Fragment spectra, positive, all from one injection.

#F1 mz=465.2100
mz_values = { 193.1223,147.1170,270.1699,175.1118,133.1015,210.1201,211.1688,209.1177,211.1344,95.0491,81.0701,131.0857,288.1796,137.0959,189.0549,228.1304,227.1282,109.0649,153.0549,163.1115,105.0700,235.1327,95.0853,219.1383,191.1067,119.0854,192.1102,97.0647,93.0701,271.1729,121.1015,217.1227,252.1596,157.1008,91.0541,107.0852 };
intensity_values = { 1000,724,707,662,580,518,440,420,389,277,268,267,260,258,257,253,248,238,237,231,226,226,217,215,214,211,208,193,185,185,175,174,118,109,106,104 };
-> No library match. Formula: undetermined. Low-mass fragments fit 157.1008 C12H13+, 153.0549 C8H9O3+, 147.1170 C11H15+, 133.1015 C10H13+, 131.0857 C10H11+, 121.1015 C9H13+, 119.0854 C9H11+, 109.0649 C7H9O+, 107.0852 C8H11+, 105.0700 C8H9+, 97.0647 C6H9O+, 95.0853 C7H11+, 95.0491 C6H7O+, 93.0701 C7H9+, 91.0541 C7H7+, 81.0701 C6H9+. Observed at 2.8 min.

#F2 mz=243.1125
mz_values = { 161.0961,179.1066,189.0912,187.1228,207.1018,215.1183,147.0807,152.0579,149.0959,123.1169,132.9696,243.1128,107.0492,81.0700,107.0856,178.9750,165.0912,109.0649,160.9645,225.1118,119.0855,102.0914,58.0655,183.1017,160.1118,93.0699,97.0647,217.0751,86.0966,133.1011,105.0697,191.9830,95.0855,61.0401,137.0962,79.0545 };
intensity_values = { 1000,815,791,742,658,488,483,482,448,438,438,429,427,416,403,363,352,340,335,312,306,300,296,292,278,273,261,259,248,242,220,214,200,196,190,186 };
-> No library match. Tentative formulas, best first: C14H15N2O2+, score 0.53. Assuming C14H15N2O2+: fragment formulas: 215.1183 C13H15N2O+, 189.0912 C12H13O2+, 187.1228 C12H15N2+, 165.0912 C10H13O2+, 161.0961 C11H13O+, 160.1118 C11H14N+, 149.0959 C10H13O+, 147.0807 C10H11O+, 133.1011 C10H13+, 119.0855 C9H11+, 109.0649 C7H9O+, 107.0856 C8H11+, 107.0492 C7H7O+, 105.0697 C8H9+, 97.0647 C6H9O+, 95.0855 C7H11+, 93.0699 C7H9+, 81.0700 C6H9+, 79.0545 C6H7+, 58.0655 C3H8N+. Losses from the precursor: CO to 215.1183. Observed at 2.8 min.

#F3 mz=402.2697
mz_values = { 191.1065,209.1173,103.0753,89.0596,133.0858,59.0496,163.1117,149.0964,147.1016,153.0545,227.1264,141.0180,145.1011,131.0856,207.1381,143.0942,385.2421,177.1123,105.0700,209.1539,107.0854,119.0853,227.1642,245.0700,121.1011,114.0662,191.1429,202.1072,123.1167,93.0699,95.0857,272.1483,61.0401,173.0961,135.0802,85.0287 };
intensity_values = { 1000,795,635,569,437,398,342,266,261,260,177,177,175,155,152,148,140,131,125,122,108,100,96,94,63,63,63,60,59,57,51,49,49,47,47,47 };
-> [M+NH4]+ of C17H36O9; best candidate, uncertain: COCCOCCOCCOCCOCCOCCOCCOCCO. Estimated probability 0.68. Observed at 2.8 min.
Annotated peaks: 385.2421 = C17H37O9+ (loss of NH3) | 209.1539 = C13H21O2+ (loss of C4H19NO7) | 209.1173 = C12H17O3+ (loss of C5H23NO6) | 207.1381 = C13H19O2+ (loss of C4H21NO7) | 202.1072 = C9H16NO4+ | 191.1429 = C13H19O+ | 191.1065 = C12H15O2+ | 177.1123 = C8H17O4+ | 173.0961 = C12H13O+ | 163.1117 = C11H15O+ | 153.0545 = C8H9O3+ | 149.0964 = C10H13O+ | 147.1016 = C7H15O3+ | 145.1011 = C11H13+ | 141.0180 = C6H5O4+ | 135.0802 = C9H11O+ | 133.0858 = C6H13O3+ | 131.0856 = C10H11+ | 123.1167 = C9H15+ | 121.1011 = C9H13+ | 119.0853 = C9H11+ | 107.0854 = C8H11+ | 105.0700 = C8H9+ | 103.0753 = C5H11O2+ | 95.0857 = C7H11+ | 93.0699 = C7H9+ | 89.0596 = C4H9O2+ | 85.0287 = C4H5O2+ | 59.0496 = C3H7O+
Chance of each structure for C17H36O9 [M+NH4]+: COCCOCCOCCOCCOCCOCCOCCOCCO 0.68 | something else 0.32

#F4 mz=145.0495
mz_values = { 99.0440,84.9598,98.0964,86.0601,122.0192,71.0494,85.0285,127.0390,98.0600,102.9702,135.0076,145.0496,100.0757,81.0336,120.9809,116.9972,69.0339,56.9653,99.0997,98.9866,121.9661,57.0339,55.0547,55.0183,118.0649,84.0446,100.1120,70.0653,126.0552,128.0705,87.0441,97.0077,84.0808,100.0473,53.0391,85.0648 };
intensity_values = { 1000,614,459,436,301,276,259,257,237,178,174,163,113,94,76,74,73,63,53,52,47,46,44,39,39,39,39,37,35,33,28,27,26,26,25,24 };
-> The ion is C6H9O4+. Observed at 2.8 min.

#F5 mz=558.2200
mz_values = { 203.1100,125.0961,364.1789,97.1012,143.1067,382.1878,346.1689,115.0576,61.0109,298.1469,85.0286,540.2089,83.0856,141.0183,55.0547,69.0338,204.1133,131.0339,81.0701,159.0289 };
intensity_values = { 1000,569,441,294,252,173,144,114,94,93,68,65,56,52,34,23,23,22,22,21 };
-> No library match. Tentative formulas, best first: C22H40NO13S+, score 0.20. Losses from the precursor: C6H8O6 to 382.1878. Low-mass fragments fit 143.1067 C8H15O2+, 125.0961 C8H13O+, 97.1012 C7H13+, 85.0286 C4H5O2+, 83.0856 C6H11+. Observed at 2.9 min.

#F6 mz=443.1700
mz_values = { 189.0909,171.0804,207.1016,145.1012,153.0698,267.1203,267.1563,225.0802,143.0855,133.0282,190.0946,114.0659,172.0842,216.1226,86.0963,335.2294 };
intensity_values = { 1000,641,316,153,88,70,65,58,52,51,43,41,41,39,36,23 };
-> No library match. Formula: undetermined. Low-mass fragments fit 145.1012 C11H13+, 143.0855 C11H11+. Observed at 2.9 min.

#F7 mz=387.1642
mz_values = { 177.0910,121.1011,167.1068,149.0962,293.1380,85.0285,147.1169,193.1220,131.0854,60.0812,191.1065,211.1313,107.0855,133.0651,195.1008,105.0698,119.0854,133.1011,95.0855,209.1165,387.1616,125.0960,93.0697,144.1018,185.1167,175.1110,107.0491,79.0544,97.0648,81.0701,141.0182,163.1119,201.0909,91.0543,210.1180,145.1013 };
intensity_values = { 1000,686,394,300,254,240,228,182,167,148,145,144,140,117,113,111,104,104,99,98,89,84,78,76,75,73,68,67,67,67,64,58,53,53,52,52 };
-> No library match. Formula: undetermined. Losses from the precursor: C6H8O6 to 211.1313. Low-mass fragments fit 163.1119 C11H15O+, 149.0962 C10H13O+, 147.1169 C11H15+, 145.1013 C11H13+, 144.1018 C7H14NO2+, 133.1011 C10H13+, 131.0854 C10H11+, 125.0960 C8H13O+, 121.1011 C9H13+, 119.0854 C9H11+, 107.0855 C8H11+, 107.0491 C7H7O+, 105.0698 C8H9+, 97.0648 C6H9O+, 95.0855 C7H11+, 93.0697 C7H9+, 91.0543 C7H7+, 85.0285 C4H5O2+, 81.0701 C6H9+, 79.0544 C6H7+, 60.0812 C3H10N+. Observed at 3.0 min.

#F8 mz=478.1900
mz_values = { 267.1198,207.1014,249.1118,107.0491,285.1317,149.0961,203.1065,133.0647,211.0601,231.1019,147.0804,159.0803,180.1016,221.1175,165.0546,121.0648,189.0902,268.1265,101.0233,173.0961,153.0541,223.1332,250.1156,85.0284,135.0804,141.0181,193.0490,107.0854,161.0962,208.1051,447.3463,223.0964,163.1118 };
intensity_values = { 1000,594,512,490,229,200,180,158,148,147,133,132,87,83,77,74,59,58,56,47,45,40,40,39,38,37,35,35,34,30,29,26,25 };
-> Ion C20H32NO12+, likely [M+NH4]+ of C20H28O12; structure open. Estimated probability 0.97. Observed at 3.1 min.
Annotated peaks: 249.1118 = C14H17O4+ | 231.1019 = C14H15O3+ | 221.1175 = C13H17O3+ | 211.0601 = C10H11O5+ | 207.1014 = C12H15O3+ | 203.1065 = C13H15O2+ | 189.0902 = C12H13O2+ | 180.1016 = C10H14NO2+ | 173.0961 = C12H13O+ | 165.0546 = C9H9O3+ | 159.0803 = C11H11O+ | 153.0541 = C8H9O3+ | 149.0961 = C10H13O+ | 147.0804 = C10H11O+ | 133.0647 = C9H9O+ | 121.0648 = C8H9O+ | 107.0491 = C7H7O+ | 101.0233 = C4H5O3+

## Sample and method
Organism: Homo sapiens
Acquired on: Q Exactive
Preparation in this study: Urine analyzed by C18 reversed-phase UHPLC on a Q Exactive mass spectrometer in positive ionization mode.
Material: urine
Method: C18 RP-UHPLC positive mode, Q Exactive
Clinical group: type 1 diabetes
Title: SEED Grants - - Urine
Keywords: GNPS, Urine, SEED Grants, Metabolomics
